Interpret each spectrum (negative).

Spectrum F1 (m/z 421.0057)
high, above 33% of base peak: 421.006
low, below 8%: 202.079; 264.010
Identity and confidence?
[M-H]- of C18H14O8S2; a weak lead is 4-[3-(4-sulfophenoxy)phenoxy]benzenesulfonic acid, O=S(=O)(O)c1ccc(Oc2cccc(Oc3ccc(S(=O)(=O)O)cc3)c2)cc1 or something close to it. Class: Benzene and substituted derivatives. This scan alone may not settle the call.
Peak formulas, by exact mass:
421.006: C18H13O8S2- (precursor)
264.010: C12H8O5S-•
Possible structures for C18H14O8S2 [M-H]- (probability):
4-[4-(4-sulfophenoxy)phenoxy]benzenesulfonic acid, O=S(=O)(O)c1ccc(Oc2ccc(Oc3ccc(S(=O)(=O)O)cc3)cc2)cc1 30%
4-[3-(4-sulfophenoxy)phenoxy]benzenesulfonic acid, O=S(=O)(O)c1ccc(Oc2cccc(Oc3ccc(S(=O)(=O)O)cc3)c2)cc1 11%
O=S(=O)(O)c1ccccc1Oc1ccc(Oc2ccccc2S(=O)(=O)O)cc1 (in silico) 3%
not listed 56%

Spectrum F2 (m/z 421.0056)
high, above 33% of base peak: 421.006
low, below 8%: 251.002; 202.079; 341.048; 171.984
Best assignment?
[M-H]- of C18H14O8S2; a weak lead is 4-[3-(4-sulfophenoxy)phenoxy]benzenesulfonic acid, O=S(=O)(O)c1ccc(Oc2cccc(Oc3ccc(S(=O)(=O)O)cc3)c2)cc1 or something close to it. Class: Benzene and substituted derivatives.
Peak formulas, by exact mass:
421.006: C18H13O8S2- (precursor)
341.048: C18H13O5S-
251.002: C11H7O5S-
171.984: C6H4O4S-•
Possible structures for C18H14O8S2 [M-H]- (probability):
4-[4-(4-sulfophenoxy)phenoxy]benzenesulfonic acid, O=S(=O)(O)c1ccc(Oc2ccc(Oc3ccc(S(=O)(=O)O)cc3)cc2)cc1 30%
4-[3-(4-sulfophenoxy)phenoxy]benzenesulfonic acid, O=S(=O)(O)c1ccc(Oc2cccc(Oc3ccc(S(=O)(=O)O)cc3)c2)cc1 12%
O=S(=O)(O)c1ccccc1Oc1ccc(Oc2ccccc2S(=O)(=O)O)cc1 (in silico) 3%
not listed 55%

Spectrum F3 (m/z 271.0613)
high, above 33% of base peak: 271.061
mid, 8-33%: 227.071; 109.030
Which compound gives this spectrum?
Ion C15H11O5-, likely [M-H]- of C15H12O5; structure open.
Peak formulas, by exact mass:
271.061: C15H11O5- (precursor)
227.071: C14H11O3-
109.030: C6H5O2-

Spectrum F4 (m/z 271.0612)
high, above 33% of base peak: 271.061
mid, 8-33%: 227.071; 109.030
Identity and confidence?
Ion C15H11O5-, likely [M-H]- of C15H12O5; structure open.
Peak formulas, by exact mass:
271.061: C15H11O5- (precursor)
227.071: C14H11O3-
109.030: C6H5O2-

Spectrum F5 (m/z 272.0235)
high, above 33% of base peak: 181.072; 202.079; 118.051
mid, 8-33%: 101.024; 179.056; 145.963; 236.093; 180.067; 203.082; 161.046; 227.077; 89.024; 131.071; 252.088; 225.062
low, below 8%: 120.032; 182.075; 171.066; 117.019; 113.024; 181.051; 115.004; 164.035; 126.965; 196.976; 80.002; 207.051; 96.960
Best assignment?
Low-mass fragments fit 118.051 C4H8NO3-, 117.019 C4H5O4-, 115.004 C4H3O4-, 113.024 C5H5O3-, 101.024 C4H5O3-, 89.024 C3H5O3-.

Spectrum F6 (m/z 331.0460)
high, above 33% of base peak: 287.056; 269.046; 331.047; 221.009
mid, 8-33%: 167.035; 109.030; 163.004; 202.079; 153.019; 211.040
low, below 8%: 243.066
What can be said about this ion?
[M-H]- of C16H12O8; a weak lead is COC(=O)c1cc(O)c(C(=O)c2c(O)cccc2C(=O)O)c(O)c1 or something close to it. Class: Benzene and substituted derivatives.
Peak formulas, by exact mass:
331.047: C16H11O8- (precursor)
287.056: C15H11O6-
269.046: C15H9O5-
243.066: C14H11O4-
211.040: C13H7O3-
167.035: C8H7O4-
153.019: C7H5O4-
109.030: C6H5O2-

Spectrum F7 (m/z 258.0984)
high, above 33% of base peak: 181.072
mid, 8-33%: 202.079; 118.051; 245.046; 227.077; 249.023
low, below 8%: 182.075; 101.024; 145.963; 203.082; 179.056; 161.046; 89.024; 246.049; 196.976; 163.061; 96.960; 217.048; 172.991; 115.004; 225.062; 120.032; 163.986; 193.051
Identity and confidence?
Best ion formula, uncertain: C11H16NO6-.
Peak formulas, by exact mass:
181.072: C6H13O6-
179.056: C6H11O6-
161.046: C6H9O5-
118.051: C4H8NO3-
101.024: C4H5O3-

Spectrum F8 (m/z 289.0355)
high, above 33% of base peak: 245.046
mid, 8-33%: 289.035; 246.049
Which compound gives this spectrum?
Ion C14H9O7-, likely [M-H]- of C14H10O7; structure open.
Peak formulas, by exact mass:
289.035: C14H9O7- (precursor)
245.046: C13H9O5-
Possible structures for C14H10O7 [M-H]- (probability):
Citromycetin, Cc1cc(=O)c2c(o1)-c1c(cc(O)c(O)c1C(=O)O)OC2 22%
Anhydrofulvic acid, CC1=Cc2oc3cc(O)c(O)c(C(=O)O)c3c(=O)c2CO1 5%
not listed 73%

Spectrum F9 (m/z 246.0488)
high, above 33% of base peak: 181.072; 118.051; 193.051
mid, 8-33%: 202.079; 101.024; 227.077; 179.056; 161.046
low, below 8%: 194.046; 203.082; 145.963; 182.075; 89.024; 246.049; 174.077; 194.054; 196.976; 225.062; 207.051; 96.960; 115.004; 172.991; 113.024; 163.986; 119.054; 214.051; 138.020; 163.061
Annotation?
The ion is C13H9O5-. The selected precursor is its M+1 isotope peak.

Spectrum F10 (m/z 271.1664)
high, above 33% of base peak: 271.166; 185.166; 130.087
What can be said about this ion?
Ion C13H23N2O4-, likely [M-H]- of C13H24N2O4; structure open. Class: Carboxylic acids and derivatives.
Peak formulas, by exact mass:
271.166: C13H23N2O4- (precursor)
185.166: C10H21N2O-
130.087: C6H12NO2-
Possible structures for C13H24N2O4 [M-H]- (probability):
CC(=O)NC(C(=O)NC(CC(C)C)C(=O)O)C(C)C 15%
not listed 85%

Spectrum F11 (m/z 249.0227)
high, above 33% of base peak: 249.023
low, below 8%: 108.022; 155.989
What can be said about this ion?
[M-H]- of C12H10O4S; probably Bisphenol S, O=S(=O)(c1ccc(O)cc1)c1ccc(O)cc1 or a near isomer.
Peak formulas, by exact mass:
249.023: C12H9O4S- (precursor)
155.989: C6H4O3S-•
108.022: C6H4O2-•
Possible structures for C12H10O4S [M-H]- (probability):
Bisphenol S, O=S(=O)(c1ccc(O)cc1)c1ccc(O)cc1 30%
2,4 Bisphenol S, O=S(=O)(c1ccc(O)cc1)c1ccccc1O 4%
not listed 66%

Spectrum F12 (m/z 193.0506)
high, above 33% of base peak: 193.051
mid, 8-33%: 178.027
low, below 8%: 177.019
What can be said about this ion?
Ion C10H9O4-, likely [M-H]- of C10H10O4; structure open.
Peak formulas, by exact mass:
193.051: C10H9O4- (precursor)
178.027: C9H6O4-•
177.019: C9H5O4-

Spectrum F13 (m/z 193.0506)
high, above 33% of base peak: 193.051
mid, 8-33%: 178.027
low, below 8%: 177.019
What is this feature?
Ion C10H9O4-, likely [M-H]- of C10H10O4; structure open.
Peak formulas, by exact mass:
193.051: C10H9O4- (precursor)
178.027: C9H6O4-•
177.019: C9H5O4-

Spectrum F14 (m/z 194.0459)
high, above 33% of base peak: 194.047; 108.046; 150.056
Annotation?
Ion C9H8NO4-, likely [M-H]- of C9H9NO4; structure open.
Peak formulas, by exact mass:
194.047: C9H8NO4- (precursor)
150.056: C8H8NO2-
108.046: C6H6NO-
Possible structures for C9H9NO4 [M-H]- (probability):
N-Acetyl Mesalazine, CC(=O)Nc1ccc(O)c(C(=O)O)c1 16%
4-acetamidosalicylic acid, CC(=O)Nc1ccc(C(=O)O)c(O)c1 9%
not listed 75%

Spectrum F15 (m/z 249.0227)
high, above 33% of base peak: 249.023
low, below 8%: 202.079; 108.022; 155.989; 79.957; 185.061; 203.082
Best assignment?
Likely Bisphenol S, O=S(=O)(c1ccc(O)cc1)c1ccc(O)cc1 (C12H10O4S, [M-H]-). Class: Benzene and substituted derivatives.
Peak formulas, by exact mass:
249.023: C12H9O4S- (precursor)
185.061: C12H9O2-
155.989: C6H4O3S-•
108.022: C6H4O2-•
Possible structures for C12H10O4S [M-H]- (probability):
Bisphenol S, O=S(=O)(c1ccc(O)cc1)c1ccc(O)cc1 78%
2,4 Bisphenol S, O=S(=O)(c1ccc(O)cc1)c1ccccc1O 7%
not listed 15%
